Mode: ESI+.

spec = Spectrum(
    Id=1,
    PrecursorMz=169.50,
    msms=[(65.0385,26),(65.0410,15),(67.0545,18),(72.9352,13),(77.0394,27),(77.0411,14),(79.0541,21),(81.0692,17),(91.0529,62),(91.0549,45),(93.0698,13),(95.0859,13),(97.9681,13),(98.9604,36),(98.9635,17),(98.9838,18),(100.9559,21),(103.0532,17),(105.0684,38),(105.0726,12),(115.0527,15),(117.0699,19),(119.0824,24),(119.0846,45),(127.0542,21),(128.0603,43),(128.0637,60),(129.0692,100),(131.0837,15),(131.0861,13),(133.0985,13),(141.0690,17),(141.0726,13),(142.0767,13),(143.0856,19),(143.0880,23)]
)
Not annotated. Observed at 790 s.

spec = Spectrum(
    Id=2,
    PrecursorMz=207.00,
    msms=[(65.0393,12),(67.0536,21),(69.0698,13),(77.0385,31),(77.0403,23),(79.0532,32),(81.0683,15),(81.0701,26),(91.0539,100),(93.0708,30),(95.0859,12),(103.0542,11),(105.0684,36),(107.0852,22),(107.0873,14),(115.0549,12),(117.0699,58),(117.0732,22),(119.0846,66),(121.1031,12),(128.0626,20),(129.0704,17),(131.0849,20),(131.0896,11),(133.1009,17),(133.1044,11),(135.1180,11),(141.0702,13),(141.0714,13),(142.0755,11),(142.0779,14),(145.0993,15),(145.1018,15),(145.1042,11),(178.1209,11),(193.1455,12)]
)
Not annotated. Observed at 790 s.

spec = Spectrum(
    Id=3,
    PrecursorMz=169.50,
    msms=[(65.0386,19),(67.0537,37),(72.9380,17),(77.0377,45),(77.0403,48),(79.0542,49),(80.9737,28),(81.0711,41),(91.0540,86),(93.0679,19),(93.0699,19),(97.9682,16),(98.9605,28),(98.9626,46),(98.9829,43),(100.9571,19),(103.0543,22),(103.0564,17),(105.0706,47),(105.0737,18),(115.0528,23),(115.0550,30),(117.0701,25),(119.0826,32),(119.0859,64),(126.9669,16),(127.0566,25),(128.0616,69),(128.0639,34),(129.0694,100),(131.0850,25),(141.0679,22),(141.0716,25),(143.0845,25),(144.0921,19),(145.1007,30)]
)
No annotation. Observed at 791 s.

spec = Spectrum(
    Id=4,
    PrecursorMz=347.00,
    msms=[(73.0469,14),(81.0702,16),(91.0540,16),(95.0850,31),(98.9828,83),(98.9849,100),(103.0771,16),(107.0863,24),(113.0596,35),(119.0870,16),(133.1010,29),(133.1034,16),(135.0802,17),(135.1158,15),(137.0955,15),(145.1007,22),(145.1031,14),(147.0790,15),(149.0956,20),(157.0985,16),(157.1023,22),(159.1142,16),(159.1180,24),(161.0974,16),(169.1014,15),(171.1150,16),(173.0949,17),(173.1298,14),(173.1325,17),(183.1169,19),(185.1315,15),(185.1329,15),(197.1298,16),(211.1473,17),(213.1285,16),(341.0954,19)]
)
Low-mass fragments fit 113.0596 C6H9O2+, 91.0540 C7H7+, 81.0702 C6H9+. Commonly read as 91.0540 (benzyl or tropylium), though other structures fit. Observed at 791 s.

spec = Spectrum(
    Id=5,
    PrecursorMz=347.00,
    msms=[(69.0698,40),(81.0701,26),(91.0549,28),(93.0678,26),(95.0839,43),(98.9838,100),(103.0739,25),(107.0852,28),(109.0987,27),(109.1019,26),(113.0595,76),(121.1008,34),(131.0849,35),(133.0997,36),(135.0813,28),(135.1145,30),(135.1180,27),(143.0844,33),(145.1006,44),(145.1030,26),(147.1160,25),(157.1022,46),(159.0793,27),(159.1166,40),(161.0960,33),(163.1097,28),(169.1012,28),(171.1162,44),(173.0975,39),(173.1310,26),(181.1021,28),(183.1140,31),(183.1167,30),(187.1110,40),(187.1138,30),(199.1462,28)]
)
Low-mass fragments fit 121.1008 C9H13+, 113.0595 C6H9O2+, 107.0852 C8H11+, 81.0701 C6H9+, 69.0698 C5H9+. Observed at 790 s.

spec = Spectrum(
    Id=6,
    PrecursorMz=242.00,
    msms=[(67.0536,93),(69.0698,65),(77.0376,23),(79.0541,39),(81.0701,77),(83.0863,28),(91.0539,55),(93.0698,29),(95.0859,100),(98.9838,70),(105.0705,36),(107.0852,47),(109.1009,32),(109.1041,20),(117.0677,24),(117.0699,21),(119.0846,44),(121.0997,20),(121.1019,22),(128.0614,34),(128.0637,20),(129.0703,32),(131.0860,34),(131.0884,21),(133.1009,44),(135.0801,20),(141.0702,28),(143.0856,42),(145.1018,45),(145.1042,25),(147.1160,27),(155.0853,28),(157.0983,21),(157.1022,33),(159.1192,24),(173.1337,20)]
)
Unknown. Observed at 790 s.

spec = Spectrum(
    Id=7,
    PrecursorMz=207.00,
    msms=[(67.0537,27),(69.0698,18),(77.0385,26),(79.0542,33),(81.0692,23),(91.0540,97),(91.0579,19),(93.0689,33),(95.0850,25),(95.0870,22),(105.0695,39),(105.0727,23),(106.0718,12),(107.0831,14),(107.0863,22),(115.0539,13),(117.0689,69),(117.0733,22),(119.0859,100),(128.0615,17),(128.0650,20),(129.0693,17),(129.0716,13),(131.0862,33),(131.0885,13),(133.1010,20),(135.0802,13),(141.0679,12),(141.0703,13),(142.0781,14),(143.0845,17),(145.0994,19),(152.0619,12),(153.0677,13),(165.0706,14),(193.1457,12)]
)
No confident match or formula. Observed at 791 s.

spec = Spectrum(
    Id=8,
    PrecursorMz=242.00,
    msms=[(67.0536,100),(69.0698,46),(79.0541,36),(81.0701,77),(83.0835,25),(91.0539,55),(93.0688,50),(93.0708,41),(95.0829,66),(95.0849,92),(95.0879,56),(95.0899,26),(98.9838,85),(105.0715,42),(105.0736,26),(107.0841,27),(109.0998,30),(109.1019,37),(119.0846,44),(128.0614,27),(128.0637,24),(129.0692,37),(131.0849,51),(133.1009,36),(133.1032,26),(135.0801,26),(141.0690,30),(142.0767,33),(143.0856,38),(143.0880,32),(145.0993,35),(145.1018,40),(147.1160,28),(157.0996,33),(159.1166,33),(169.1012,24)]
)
Not annotated. Observed at 791 s.

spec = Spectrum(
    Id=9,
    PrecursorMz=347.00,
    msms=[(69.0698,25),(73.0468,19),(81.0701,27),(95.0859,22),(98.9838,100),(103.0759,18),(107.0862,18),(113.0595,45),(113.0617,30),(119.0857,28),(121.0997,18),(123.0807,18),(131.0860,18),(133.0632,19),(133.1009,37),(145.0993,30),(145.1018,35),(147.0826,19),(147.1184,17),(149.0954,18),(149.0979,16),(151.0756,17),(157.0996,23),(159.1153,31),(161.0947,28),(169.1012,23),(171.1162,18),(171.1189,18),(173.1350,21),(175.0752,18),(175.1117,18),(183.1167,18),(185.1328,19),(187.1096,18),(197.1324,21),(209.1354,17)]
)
Low-mass fragments fit 131.0860 C10H11+, 123.0807 C8H11O+, 119.0857 C9H11+, 113.0595 C6H9O2+, 95.0859 C7H11+, 81.0701 C6H9+, 69.0698 C5H9+. Observed at 790 s.

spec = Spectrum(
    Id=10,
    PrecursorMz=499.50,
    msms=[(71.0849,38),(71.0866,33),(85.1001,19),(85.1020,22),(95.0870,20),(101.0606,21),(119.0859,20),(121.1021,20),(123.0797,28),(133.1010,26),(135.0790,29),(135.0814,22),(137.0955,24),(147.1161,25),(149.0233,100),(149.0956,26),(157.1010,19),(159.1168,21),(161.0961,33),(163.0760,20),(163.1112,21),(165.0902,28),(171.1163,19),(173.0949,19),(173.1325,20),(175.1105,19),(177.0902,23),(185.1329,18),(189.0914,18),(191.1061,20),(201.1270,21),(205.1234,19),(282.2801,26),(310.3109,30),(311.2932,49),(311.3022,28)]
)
Low-mass fragments fit 173.1325 C13H17+, 119.0859 C9H11+. Observed at 791 s.

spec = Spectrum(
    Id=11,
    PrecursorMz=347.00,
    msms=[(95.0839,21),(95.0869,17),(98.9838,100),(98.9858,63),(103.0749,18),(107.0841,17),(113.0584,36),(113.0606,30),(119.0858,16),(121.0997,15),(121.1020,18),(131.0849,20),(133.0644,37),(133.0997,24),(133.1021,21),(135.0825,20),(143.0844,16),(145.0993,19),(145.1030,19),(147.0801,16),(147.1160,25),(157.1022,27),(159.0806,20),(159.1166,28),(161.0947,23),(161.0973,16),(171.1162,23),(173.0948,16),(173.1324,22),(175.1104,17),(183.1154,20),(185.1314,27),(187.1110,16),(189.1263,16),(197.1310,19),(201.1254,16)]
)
Low-mass fragments fit 119.0858 C9H11+. Observed at 791 s.

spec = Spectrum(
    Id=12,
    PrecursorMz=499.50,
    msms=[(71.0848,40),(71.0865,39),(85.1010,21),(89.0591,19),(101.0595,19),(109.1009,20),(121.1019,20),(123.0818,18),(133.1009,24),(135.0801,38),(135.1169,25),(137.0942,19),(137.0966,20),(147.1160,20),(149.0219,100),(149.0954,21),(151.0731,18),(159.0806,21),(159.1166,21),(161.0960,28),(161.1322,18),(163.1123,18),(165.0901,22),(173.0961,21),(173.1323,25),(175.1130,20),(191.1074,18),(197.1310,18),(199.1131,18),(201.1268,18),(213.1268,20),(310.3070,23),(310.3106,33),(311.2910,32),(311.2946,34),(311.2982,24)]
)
Low-mass fragments fit 173.1323 C13H17+, 163.1123 C11H15O+, 161.1322 C12H17+, 161.0960 C11H13O+, 137.0966 C9H13O+, 135.1169 C10H15+, 109.1009 C8H13+, 101.0595 C5H9O2+, 85.1010 C6H13+. Observed at 790 s.

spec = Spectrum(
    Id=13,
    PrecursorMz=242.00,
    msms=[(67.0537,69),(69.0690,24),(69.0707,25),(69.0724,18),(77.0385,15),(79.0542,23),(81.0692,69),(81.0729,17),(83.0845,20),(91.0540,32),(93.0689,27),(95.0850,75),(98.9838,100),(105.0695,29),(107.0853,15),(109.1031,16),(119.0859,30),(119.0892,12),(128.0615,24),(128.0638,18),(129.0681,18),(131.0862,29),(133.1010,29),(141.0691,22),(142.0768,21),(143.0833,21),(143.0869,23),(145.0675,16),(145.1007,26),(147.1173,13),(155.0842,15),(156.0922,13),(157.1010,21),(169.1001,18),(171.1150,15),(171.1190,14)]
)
No annotation. Observed at 791 s.

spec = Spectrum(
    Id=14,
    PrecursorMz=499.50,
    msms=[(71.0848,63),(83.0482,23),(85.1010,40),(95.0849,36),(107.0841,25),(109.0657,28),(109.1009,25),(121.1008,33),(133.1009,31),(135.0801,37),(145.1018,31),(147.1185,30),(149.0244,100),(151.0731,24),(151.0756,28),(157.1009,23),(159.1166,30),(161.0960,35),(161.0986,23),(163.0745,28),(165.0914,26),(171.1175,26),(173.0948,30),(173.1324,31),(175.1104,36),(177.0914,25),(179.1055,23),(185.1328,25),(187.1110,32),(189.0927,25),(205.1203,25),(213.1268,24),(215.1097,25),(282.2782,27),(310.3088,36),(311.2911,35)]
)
Low-mass fragments fit 173.1324 C13H17+, 165.0914 C10H13O2+, 161.0960 C11H13O+, 151.0756 C9H11O2+, 121.1008 C9H13+, 109.1009 C8H13+, 85.1010 C6H13+. Observed at 790 s.

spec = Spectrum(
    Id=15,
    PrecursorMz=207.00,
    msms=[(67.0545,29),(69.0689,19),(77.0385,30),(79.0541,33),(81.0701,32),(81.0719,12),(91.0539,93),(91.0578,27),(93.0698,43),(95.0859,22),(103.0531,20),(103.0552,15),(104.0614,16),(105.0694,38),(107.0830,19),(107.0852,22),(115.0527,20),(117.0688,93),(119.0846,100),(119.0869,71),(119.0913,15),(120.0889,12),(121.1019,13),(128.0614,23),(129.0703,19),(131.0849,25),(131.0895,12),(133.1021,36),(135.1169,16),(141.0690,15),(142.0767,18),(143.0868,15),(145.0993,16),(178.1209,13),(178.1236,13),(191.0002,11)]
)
Unassigned. Observed at 790 s.

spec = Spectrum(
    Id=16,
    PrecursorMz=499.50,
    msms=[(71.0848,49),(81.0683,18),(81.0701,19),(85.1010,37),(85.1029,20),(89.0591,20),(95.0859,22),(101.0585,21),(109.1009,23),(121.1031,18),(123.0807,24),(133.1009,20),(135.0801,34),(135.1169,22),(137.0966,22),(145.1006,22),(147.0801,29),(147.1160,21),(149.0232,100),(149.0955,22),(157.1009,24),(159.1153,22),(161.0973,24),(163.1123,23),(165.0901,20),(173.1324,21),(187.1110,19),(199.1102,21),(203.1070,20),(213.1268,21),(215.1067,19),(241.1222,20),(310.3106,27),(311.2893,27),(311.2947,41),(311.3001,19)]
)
Low-mass fragments fit 173.1324 C13H17+, 163.1123 C11H15O+, 149.0232 C8H5O3+, 147.0801 C10H11O+, 137.0966 C9H13O+, 135.1169 C10H15+, 123.0807 C8H11O+, 109.1009 C8H13+, 95.0859 C7H11+, 85.1010 C6H13+, 81.0701 C6H9+. Commonly read as 149.0232 (phthalate), though other structures fit. Observed at 791 s.

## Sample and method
Study organism: Water
Run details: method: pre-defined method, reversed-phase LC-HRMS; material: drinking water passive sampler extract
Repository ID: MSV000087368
